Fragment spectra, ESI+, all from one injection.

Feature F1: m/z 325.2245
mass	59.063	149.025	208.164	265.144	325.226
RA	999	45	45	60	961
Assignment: The ion is C14H34N2O4P+. This ion alone may not settle the call. Observed at 66 s.

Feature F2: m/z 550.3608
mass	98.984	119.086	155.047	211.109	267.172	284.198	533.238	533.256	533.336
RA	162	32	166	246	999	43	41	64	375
annotation	H4O4P+	-	C4H12O4P+	C8H20O4P+	C12H28O4P+	C12H31NO4P+	-	-	C24H55O8P2+
Assignment: Ion formula probably C24H58NO8P2+. This ion alone may not settle the call. Confidence 0.76. Observed at 69 s.

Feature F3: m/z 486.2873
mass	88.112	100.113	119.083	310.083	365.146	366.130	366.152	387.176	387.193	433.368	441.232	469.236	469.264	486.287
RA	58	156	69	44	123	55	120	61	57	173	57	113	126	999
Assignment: Neutral losses: C2H7N to 441.232. By mass alone: 100.113 C6H14N+, 88.112 C5H14N+. No confident formula. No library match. Observed at 62 s.

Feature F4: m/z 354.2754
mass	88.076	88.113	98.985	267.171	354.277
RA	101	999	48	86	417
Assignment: Formula candidates: C19H36N3O3+ (score 0.53, explains 90%). The first would be C19H35N3O3 as [M+H]+. Assuming C19H36N3O3+: main product ions: 267.171 C14H23N2O3+, 88.113 C5H14N+, 88.076 C4H10NO+. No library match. Observed at 60 s.

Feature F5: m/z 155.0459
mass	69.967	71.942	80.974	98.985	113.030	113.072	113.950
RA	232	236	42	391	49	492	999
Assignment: Reads as inorganic or metal-containing ion. Confidence 0.80. Observed at 62 s.

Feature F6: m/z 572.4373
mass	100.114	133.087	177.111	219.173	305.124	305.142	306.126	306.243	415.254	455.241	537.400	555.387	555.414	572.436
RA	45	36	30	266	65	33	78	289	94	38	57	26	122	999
annotation	-	C6H13O3+	C8H17O4+	-	-	-	-	C19H32NO2+	C18H39O10+	-	C28H57O9+	-	C28H59O10+	C28H62NO10+ (precursor)
Assignment: Ion formula probably C28H62NO10+. Confidence 0.81. Observed at 64 s.

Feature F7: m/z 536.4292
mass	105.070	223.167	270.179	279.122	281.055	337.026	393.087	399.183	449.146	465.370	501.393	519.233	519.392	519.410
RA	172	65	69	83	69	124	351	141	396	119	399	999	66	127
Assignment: Ion formula probably C32H58NO5+. A better scan would help confirm this. Observed at 68 s.

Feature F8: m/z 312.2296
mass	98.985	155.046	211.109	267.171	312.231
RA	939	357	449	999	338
annotation	H4O4P+	-	C8H20O4P+	C12H28O4P+	C14H35NO4P+ (precursor)
Assignment: C14H35NO4P+; most likely C14H31O4P as [M+NH4]+. No structure assigned. Class: Organic phosphoric acids and derivatives. Confidence 0.71. Observed at 63 s.
Possible structures for C14H31O4P [M+NH4]+ (probability): dibutyl hexyl phosphate, CCCCCCOP(=O)(OCCCC)OCCCC: 0.11; butyl ethyl octyl phosphate, CCCCCCCCOP(=O)(OCC)OCCCC: 0.04; other: 0.85

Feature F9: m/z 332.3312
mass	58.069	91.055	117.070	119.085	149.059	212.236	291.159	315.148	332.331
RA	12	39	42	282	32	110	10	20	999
annotation	-	C7H7+	C9H9+	C9H11+	-	C14H30N+	-	-	C23H42N+ (precursor)
Assignment: Likely dodecyl-[(4-ethylphenyl)methyl]-dimethylazanium, CCCCCCCCCCCC[N+](C)(C)Cc1ccc(CC)cc1 or a close isomer (C23H42N, [M]+). Class: Benzene and substituted derivatives. Confidence 0.71. Observed at 63 s.
Possible structures for C23H42N [M]+ (probability): dodecyl-[(4-ethylphenyl)methyl]-dimethylazanium, CCCCCCCCCCCC[N+](C)(C)Cc1ccc(CC)cc1: 0.71; other: 0.29

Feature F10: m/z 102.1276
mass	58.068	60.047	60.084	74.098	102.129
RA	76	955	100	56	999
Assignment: Ion formula probably C6H16N+. Observed at 62 s.

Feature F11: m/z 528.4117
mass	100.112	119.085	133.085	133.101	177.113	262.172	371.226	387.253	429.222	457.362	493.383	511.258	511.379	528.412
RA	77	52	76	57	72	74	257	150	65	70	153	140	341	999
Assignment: Ion formula probably C26H58NO9+. Observed at 64 s.

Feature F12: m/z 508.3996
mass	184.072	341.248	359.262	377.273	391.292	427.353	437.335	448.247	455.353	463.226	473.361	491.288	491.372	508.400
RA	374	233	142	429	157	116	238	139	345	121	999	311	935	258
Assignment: Neutral losses: NH3 to 491.372, H2O + NH3 to 473.361. No confident formula. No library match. Observed at 73 s.

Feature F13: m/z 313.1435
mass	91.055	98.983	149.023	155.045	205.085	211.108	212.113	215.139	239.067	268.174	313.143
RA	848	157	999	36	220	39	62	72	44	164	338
annotation	C7H7+	-	C8H5O3+	-	C12H13O3+	-	-	-	-	-	C19H21O4+ (precursor)
Assignment: Likely Benzyl butyl phthalate, CCCCOC(=O)c1ccccc1C(=O)OCc1ccccc1 or a close isomer (C19H20O4, [M+H]+). Class: Benzene and substituted derivatives. Confidence 0.89. Observed at 63 s.
Possible structures for C19H20O4 [M+H]+ (probability): Benzyl butyl phthalate, CCCCOC(=O)c1ccccc1C(=O)OCc1ccccc1: 0.89; other: 0.11

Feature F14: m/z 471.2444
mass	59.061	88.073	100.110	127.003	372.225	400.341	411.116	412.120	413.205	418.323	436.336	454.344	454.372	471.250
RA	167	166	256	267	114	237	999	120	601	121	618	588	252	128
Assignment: By mass alone: 127.003 C5H3O4+, 59.061 C2H7N2+. No confident formula. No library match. Observed at 58 s.

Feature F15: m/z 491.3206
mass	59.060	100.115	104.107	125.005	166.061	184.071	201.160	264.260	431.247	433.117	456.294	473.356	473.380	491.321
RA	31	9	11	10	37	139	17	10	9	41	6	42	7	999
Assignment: By mass alone: 104.107 C5H14NO+, 59.060 C2H7N2+. No confident formula. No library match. Observed at 71 s.

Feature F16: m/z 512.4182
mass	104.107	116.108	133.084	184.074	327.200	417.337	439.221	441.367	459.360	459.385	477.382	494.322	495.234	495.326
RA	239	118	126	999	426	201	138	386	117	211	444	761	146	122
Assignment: Neutral losses: H2O + NH3 to 477.382. By mass alone: 116.108 C6H14NO+, 104.107 C5H14NO+. Commonly read as 104.107 (choline), though other structures fit. No confident formula. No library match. Observed at 71 s.

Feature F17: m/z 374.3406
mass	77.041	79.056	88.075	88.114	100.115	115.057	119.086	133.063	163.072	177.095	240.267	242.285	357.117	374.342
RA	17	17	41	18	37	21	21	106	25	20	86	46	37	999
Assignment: By mass alone: 119.086 C9H11+, 88.075 C4H10NO+. No confident formula. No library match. Observed at 73 s.

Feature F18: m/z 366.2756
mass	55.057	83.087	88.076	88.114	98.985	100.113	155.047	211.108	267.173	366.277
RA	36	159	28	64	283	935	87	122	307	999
annotation	-	-	-	-	H4O4P+	C6H14N+	C4H12O4P+	-	C12H28O4P+	C18H41NO4P+ (precursor)
Assignment: Ion formula probably C18H41NO4P+. Class: Organic phosphoric acids and derivatives. Confidence 0.69. Observed at 61 s.

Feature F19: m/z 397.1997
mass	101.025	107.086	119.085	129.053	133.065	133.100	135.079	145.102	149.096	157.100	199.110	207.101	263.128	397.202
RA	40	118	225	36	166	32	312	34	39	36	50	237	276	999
annotation	-	C8H11+	C9H11+	-	C9H9O+	C10H13+	-	C11H13+	C10H13O+	C12H13+	-	C12H15O3+	C15H19O4+	C24H29O5+ (precursor)
Assignment: Ion formula probably C24H29O5+. Confidence 0.58. Observed at 68 s.
Possible structures for C24H30O6 [M+H-H2O]+ (probability): Dimethyldibenzylidene sorbitol, Cc1ccc(C2OC3COC(c4ccc(C)c(C)c4)OC3C(C(O)CO)O2)cc1C: 0.10; Cc1cc(C)cc(C2OC3COC(c4cc(C)cc(C)c4)OC3C(C(O)CO)O2)c1: 0.03; other: 0.87

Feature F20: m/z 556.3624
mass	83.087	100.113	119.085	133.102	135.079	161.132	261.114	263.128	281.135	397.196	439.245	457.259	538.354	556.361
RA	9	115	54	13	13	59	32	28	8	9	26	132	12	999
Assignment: Formula candidates: C33H50NO6+ (score 0.60, explains 88%); C26H55NO9P+ (score 0.38, explains 91%). Assuming C33H50NO6+: peaks explained: 538.354 C33H48NO5+, 457.259 C27H37O6+, 439.245 C27H35O5+, 263.128 C15H19O4+, 261.114 C15H17O4+, 161.132 C12H17+, 135.079 C9H11O+, 133.102 C10H13+, 119.085 C9H11+, 100.113 C6H14N+, 83.087 C6H11+. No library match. Observed at 57 s.

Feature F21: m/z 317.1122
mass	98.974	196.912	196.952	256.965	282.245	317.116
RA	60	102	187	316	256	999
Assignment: Ion formula probably C14H22O6P+. May be an in-source fragment. Observed at 66 s.

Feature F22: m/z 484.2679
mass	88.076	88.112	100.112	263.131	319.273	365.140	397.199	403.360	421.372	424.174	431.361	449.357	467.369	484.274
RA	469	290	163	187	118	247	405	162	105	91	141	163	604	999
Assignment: By mass alone: 100.112 C6H14N+, 88.112 C5H14N+, 88.076 C4H10NO+. No confident formula. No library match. Observed at 68 s.

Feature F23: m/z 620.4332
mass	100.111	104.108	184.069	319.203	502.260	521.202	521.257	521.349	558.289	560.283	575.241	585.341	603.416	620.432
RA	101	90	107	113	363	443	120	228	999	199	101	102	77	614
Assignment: By mass alone: 104.108 C5H14NO+. No confident formula. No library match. Observed at 72 s.

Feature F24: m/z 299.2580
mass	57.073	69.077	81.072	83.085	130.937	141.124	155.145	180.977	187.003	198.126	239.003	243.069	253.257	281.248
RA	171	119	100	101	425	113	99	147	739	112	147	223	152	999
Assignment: Ion formula probably C18H35O3+. A better scan would help confirm this. Observed at 63 s.

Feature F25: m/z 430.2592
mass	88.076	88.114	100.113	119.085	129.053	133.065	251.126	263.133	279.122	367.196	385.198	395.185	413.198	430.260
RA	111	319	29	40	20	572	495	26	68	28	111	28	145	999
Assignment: By mass alone: 119.085 C9H11+, 88.076 C4H10NO+. No confident formula. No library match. Observed at 58 s.

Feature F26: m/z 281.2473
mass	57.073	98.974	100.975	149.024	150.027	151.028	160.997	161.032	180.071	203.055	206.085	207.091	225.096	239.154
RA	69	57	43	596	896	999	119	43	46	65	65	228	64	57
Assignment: The ion is C18H33O2+. A better scan would help confirm this. Some main peaks are unassigned, so the spectrum may be mixed. Observed at 65 s.

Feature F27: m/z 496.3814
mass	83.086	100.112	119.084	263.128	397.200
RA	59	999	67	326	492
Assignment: By mass alone: 100.112 C6H14N+, 83.086 C6H11+. No confident formula. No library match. Observed at 68 s.

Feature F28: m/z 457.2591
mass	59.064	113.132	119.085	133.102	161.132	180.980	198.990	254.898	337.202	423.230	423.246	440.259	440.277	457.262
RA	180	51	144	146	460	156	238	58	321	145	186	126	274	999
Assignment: Ion formula probably C27H37O6+. This ion alone may not settle the call. Observed at 61 s.

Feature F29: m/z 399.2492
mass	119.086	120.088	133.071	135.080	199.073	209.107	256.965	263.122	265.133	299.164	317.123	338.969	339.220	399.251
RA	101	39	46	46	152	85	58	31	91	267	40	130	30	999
annotation	C9H11+	-	-	C9H11O+	C6H16O5P+	-	-	-	-	C12H28O6P+	-	-	-	C18H40O7P+ (precursor)
Assignment: [M+H]+ of C18H39O7P; best candidate, uncertain: Tri(butoxyethyl)phosphate, CCCCOCCOP(=O)(OCCOCCCC)OCCOCCCC. Confidence 0.58. Observed at 66 s.
Possible structures for C18H39O7P [M+H]+ (probability): Tri(butoxyethyl)phosphate, CCCCOCCOP(=O)(OCCOCCCC)OCCOCCCC: 0.64; other: 0.36

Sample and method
Organism: Homo sapiens
Study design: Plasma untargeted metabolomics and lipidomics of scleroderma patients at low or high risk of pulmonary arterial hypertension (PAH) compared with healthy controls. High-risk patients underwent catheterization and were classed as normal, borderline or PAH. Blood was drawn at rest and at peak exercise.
Clinical group: healthy control
Treatment: peak exercise
Method: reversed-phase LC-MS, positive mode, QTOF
Material: plasma
Dataset: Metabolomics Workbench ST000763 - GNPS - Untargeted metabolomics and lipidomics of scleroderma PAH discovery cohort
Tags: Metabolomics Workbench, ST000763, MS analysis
